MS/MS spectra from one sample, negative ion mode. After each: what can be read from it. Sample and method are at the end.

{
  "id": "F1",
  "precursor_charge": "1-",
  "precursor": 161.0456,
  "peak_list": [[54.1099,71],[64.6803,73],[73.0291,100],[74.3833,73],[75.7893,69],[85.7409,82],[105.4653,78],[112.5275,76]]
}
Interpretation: Ion formula C6H9O5-; adduct and structure open. This scan alone may not settle the call. Much of the strong signal is not assigned to this ion. RT 15.0 min. Energy setting: 35.

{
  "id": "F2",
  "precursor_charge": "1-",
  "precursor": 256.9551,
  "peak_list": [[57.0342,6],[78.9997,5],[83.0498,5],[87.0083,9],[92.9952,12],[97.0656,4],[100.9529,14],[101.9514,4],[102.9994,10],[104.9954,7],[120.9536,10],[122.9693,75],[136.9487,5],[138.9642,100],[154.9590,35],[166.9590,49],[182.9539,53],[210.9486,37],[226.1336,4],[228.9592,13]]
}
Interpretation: Reads as inorganic or metal-containing ion. Estimated probability 0.80. RT 13.3 min. Energy setting: 35.

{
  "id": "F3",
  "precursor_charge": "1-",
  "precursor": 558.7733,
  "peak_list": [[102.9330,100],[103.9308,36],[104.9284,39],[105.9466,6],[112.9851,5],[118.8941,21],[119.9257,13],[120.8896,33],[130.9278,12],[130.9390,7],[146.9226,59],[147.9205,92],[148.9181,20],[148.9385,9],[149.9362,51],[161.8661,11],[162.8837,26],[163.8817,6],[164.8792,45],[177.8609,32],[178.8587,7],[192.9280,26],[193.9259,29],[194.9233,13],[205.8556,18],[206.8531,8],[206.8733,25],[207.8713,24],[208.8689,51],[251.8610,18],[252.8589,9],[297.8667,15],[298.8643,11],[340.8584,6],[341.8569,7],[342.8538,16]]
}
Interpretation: Reads as inorganic or metal-containing ion. Estimated probability 0.80. RT 13.0 min. Energy setting: 35.

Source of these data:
Organism: Homo sapiens
Instrument: Thermo Orbitrap Fusion Lumos Tribrid
Sample: material: bone marrow serum; time: day 28 after CAR T infusion; method: reversed-phase negative; treatment: CD19 CAR T cell therapy; clinical group: leukemia, short-term responder to CD19 CAR T therapy; sample source: Bone marrow serum
Dataset: Immunometabolic determinants of long-term response in bone marrow of the leukemia patients receiving CD19 CAR T cell therapy
Repository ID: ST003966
